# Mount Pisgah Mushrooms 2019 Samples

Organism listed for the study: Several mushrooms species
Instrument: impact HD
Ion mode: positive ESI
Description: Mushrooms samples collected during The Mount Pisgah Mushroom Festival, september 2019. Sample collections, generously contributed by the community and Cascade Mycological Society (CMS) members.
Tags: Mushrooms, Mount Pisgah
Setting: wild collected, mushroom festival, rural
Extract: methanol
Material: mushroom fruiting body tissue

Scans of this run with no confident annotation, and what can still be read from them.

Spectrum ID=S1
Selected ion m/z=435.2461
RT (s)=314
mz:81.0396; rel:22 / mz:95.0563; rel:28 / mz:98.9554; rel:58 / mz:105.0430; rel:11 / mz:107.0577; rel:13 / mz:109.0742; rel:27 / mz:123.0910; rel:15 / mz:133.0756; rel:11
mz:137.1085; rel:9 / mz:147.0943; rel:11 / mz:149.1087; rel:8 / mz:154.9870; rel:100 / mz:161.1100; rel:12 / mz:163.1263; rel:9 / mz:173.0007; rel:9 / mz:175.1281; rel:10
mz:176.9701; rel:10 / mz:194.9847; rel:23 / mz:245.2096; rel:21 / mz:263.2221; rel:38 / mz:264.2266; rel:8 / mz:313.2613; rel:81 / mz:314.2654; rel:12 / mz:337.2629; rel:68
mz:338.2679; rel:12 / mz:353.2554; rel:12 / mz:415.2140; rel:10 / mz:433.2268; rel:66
Fragments with one fitting formula: 133.0756 C8H9N2+, 123.0910 C7H11N2+. No formula scored well. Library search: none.

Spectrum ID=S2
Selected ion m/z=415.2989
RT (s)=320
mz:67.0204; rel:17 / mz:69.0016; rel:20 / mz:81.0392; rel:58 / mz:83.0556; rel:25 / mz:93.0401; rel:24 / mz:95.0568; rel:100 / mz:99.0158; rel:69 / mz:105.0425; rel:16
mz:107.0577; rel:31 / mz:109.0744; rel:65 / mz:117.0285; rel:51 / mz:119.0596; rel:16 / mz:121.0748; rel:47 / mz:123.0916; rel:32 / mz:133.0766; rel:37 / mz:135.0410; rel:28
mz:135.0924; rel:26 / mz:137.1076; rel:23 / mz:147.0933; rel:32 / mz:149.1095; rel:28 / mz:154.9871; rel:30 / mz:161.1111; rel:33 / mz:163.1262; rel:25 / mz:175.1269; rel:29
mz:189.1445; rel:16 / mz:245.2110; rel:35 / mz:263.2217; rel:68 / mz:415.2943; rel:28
Fragments with one fitting formula: 137.1076 C8H13N2+, 123.0916 C7H11N2+, 119.0596 C7H7N2+. No formula scored well. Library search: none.

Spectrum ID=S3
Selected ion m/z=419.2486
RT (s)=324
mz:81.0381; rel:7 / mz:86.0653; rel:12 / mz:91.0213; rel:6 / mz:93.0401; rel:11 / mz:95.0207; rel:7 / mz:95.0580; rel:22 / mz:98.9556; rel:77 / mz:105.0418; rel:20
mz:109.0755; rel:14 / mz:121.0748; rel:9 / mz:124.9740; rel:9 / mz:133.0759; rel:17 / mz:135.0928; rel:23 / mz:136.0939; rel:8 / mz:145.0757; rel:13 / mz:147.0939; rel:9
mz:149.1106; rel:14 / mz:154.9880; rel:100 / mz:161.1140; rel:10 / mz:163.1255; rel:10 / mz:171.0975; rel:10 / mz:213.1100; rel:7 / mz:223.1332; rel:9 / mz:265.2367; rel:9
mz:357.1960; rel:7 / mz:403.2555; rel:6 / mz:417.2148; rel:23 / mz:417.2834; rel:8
Fragments with one fitting formula: 145.0757 C9H9N2+, 133.0759 C8H9N2+, 109.0755 C6H9N2+. No formula scored well. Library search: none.

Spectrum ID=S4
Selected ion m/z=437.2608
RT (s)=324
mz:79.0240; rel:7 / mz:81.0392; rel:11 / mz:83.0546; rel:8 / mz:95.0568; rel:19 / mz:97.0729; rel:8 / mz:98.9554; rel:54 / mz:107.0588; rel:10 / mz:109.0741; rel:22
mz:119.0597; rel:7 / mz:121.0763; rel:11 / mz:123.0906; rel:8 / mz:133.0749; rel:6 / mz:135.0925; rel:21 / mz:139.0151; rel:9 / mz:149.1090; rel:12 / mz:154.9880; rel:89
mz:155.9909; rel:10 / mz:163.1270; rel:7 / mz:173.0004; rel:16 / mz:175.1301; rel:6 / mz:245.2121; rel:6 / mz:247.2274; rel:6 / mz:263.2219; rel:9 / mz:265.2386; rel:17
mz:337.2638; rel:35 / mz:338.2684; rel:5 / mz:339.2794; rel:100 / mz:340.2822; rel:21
Fragments with one fitting formula: 121.0763 C7H9N2+, 119.0597 C7H7N2+. No formula scored well. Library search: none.

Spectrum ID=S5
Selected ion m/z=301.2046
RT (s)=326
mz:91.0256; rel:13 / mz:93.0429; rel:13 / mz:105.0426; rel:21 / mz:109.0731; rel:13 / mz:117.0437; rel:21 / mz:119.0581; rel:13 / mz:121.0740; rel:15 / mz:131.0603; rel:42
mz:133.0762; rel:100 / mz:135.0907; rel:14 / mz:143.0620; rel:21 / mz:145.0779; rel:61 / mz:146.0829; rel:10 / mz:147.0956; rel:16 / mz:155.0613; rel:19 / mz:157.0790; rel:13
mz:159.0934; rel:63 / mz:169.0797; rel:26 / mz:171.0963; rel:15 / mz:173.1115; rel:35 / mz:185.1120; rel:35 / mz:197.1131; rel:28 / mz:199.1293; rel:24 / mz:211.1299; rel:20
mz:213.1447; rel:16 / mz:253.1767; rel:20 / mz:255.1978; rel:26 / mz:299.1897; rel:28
Precursor loses CH2O2 to 255.1978. No formula scored well. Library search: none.

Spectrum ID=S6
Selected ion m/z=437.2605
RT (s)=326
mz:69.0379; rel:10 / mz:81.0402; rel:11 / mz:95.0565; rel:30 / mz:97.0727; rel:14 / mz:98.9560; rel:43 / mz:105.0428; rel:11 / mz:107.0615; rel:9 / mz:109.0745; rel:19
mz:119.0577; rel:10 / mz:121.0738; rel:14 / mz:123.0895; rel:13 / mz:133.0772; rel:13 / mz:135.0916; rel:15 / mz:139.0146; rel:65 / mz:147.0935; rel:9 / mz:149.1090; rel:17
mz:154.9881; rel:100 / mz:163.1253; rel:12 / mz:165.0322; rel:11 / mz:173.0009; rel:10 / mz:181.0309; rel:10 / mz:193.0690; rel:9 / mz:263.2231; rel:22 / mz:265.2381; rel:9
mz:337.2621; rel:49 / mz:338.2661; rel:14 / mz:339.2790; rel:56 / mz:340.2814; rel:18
Fragments with one fitting formula: 135.0916 C8H11N2+. No formula scored well. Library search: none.

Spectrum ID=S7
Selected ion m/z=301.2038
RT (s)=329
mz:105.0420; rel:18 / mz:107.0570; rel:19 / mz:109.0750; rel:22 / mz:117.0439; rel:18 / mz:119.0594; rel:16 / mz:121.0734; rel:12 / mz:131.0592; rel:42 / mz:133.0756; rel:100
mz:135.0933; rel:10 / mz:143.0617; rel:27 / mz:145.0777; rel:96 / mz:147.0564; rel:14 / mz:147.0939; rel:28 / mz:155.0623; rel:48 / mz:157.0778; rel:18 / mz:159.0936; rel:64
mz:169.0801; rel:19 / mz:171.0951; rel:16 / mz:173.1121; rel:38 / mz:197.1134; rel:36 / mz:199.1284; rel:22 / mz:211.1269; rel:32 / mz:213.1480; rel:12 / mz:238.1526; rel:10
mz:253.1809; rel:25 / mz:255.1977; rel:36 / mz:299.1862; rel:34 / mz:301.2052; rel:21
Precursor loses CH2O2 to 255.1977. Fragments with one fitting formula: 133.0756 C8H9N2+. No formula scored well. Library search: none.

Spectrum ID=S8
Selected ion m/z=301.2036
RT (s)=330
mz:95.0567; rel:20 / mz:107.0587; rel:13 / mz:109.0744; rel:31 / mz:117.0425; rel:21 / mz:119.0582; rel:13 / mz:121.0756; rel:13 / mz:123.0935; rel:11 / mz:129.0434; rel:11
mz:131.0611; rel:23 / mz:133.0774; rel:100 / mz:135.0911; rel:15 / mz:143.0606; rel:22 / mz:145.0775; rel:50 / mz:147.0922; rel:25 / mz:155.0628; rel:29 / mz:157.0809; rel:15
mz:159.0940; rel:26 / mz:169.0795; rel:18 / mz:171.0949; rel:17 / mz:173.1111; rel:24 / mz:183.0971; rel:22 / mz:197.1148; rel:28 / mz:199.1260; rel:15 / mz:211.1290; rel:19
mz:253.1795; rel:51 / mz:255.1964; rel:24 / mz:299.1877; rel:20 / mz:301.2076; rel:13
Precursor loses CH2O2 to 255.1964. Fragments with one fitting formula: 147.0922 C9H11N2+, 143.0606 C9H7N2+, 135.0911 C8H11N2+, 121.0756 C7H9N2+. No formula scored well. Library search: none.

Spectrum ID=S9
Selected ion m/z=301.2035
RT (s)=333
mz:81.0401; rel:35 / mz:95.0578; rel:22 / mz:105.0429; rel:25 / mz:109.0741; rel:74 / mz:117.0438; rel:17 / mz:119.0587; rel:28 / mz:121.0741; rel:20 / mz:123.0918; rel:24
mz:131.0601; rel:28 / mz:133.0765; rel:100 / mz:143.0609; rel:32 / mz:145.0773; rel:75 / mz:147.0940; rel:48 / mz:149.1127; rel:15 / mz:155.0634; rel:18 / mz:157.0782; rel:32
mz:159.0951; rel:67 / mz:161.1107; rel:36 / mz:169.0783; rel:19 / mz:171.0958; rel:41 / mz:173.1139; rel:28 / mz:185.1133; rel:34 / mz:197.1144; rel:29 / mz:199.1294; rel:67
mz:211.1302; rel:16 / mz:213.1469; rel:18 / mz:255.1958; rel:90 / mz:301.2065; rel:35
Fragments with one fitting formula: 131.0601 C8H7N2+, 123.0918 C7H11N2+. No formula scored well. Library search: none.

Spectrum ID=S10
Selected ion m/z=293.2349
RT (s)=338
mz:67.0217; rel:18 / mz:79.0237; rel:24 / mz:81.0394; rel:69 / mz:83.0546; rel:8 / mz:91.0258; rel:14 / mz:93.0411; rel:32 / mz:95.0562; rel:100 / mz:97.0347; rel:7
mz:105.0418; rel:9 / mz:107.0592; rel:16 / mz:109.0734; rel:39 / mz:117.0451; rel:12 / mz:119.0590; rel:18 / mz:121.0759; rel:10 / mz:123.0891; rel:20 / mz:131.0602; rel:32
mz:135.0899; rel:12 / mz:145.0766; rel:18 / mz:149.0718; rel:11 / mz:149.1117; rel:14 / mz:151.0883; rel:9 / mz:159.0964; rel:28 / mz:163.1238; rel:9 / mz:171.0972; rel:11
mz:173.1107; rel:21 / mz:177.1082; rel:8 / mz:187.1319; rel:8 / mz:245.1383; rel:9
Fragments with one fitting formula: 121.0759 C7H9N2+. No formula scored well. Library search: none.

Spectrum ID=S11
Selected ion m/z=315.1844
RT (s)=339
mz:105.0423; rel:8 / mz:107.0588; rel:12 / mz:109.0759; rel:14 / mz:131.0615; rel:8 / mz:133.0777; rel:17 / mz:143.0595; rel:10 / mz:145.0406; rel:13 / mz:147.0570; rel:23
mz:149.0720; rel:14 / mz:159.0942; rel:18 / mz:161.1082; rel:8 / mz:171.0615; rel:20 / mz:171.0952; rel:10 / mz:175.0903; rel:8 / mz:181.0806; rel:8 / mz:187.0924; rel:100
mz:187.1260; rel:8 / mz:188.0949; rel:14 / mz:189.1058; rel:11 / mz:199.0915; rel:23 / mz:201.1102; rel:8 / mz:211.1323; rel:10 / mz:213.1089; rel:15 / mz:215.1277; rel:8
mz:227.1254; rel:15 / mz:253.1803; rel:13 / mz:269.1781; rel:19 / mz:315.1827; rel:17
Precursor loses CH2O2 to 269.1781. Fragments with one fitting formula: 109.0759 C6H9N2+. No formula scored well. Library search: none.

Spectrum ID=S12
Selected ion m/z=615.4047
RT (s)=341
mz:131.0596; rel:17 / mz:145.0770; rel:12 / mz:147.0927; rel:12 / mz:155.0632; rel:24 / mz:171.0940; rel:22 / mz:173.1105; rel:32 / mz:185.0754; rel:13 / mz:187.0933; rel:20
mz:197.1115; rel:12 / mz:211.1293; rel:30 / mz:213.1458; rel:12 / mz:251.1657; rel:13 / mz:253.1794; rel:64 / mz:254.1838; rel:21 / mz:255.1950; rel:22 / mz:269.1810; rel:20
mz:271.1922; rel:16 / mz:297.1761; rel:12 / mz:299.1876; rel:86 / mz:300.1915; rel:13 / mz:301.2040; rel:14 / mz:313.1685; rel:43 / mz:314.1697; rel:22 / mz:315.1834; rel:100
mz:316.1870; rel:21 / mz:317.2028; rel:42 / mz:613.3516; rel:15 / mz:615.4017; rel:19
Fragments with one fitting formula: 131.0596 C8H7N2+. No formula scored well. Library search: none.

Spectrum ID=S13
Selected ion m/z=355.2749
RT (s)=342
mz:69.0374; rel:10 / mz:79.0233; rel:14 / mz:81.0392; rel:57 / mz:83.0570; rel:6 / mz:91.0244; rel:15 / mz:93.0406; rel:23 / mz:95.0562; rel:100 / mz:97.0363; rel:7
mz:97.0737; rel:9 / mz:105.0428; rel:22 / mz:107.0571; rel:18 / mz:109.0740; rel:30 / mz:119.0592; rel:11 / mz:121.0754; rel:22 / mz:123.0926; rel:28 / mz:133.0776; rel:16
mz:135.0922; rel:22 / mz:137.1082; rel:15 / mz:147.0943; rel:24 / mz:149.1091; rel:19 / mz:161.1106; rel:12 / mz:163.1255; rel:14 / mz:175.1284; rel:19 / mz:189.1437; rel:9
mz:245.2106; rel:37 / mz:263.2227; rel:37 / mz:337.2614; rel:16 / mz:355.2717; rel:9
Fragments with one fitting formula: 137.1082 C8H13N2+, 135.0922 C8H11N2+, 123.0926 C7H11N2+, 121.0754 C7H9N2+. No formula scored well. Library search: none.

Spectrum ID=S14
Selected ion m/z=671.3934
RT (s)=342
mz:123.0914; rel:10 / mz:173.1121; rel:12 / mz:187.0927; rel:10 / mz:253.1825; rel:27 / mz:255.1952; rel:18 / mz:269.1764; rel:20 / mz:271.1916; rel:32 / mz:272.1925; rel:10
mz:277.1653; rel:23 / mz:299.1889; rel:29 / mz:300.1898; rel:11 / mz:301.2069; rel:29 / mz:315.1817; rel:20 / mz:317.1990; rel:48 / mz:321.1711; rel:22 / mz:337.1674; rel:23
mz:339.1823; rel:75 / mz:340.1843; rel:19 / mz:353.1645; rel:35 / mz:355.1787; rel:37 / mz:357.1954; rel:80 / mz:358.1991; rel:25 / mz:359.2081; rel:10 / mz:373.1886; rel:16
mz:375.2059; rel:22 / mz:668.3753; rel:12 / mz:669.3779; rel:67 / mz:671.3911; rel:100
Fragments with one fitting formula: 123.0914 C7H11N2+. No formula scored well. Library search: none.

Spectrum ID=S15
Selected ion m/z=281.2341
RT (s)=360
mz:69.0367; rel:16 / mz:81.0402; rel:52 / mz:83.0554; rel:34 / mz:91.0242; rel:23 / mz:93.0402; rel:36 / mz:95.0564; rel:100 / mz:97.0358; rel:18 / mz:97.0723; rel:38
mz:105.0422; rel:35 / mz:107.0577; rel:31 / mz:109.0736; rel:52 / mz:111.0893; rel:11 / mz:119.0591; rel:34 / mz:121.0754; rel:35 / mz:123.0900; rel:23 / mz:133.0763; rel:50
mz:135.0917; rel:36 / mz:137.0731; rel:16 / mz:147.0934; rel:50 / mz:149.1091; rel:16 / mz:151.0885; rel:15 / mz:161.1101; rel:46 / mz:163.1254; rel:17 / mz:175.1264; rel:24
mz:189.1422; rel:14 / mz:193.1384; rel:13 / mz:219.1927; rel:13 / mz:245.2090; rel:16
Fragments with one fitting formula: 135.0917 C8H11N2+, 121.0754 C7H9N2+. No formula scored well. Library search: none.

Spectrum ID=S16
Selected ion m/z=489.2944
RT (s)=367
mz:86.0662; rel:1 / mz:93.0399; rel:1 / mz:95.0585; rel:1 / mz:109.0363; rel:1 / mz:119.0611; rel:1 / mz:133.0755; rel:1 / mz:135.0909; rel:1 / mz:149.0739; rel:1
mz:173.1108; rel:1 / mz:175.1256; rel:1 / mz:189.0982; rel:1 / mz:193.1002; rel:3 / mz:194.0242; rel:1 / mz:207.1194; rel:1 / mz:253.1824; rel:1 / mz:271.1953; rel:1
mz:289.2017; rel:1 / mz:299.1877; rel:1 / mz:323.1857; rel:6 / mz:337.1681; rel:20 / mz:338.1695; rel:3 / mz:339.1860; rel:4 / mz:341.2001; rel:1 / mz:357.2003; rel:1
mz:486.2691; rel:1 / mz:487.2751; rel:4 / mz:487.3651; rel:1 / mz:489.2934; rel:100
Fragments with one fitting formula: 135.0909 C8H11N2+, 133.0755 C8H9N2+. No formula scored well. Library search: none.

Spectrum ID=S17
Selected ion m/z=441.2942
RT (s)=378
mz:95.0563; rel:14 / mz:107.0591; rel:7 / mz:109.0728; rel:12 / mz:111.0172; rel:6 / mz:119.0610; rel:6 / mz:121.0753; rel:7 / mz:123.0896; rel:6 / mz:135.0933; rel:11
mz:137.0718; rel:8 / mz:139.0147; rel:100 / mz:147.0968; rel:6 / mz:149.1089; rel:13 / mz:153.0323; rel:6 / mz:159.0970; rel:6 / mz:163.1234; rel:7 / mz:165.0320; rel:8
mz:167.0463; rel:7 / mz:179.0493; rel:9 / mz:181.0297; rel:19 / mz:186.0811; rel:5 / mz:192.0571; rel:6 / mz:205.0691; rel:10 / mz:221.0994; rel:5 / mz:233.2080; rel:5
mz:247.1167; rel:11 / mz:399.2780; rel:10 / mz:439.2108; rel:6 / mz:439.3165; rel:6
Fragments with one fitting formula: 163.1234 C10H15N2+, 121.0753 C7H9N2+. No formula scored well. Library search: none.

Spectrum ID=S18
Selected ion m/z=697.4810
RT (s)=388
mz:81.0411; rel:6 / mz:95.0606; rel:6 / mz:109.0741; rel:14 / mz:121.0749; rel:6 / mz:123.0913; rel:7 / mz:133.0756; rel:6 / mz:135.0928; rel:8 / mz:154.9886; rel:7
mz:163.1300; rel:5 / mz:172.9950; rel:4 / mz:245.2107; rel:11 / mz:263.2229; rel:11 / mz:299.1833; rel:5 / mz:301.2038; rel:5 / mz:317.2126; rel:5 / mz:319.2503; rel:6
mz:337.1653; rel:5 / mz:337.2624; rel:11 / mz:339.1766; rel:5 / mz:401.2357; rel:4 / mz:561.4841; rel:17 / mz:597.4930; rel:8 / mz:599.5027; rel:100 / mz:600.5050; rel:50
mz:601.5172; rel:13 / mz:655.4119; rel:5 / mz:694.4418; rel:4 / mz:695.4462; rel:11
Likely formula C39H69O8P ([M+H]+, ion C39H70O8P+). Likely class: Glycerophospholipids. (p = 0.89).
Fragment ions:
601.5172 C39H69O4+ (loss of HO4P)
599.5027 C39H67O4+ (loss of H3PO4)
317.2126 C20H29O3+
263.2229 C14H31O4+
245.2107 C14H29O3+
154.9886 C6H4O3P+

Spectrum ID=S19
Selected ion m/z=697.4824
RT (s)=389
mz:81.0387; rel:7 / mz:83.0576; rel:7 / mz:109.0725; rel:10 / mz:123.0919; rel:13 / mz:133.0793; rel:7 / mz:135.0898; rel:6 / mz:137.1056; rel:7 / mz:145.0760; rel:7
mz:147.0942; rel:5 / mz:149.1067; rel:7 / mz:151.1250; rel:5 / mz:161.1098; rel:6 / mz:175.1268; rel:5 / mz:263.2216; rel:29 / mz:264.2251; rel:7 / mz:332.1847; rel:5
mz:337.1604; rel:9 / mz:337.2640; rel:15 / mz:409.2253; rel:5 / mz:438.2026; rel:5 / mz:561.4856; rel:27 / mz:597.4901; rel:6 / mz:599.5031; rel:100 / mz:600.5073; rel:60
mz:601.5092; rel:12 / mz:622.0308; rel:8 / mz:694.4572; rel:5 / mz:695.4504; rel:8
Likely formula C39H69O8P ([M+H]+, ion C39H70O8P+). Likely class: Glycerophospholipids. (p = 0.89).
Fragment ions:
599.5031 C39H67O4+ (loss of H3PO4)
597.4901 C39H65O4+ (loss of H5O4P)
561.4856 C36H65O4+
263.2216 C14H31O4+
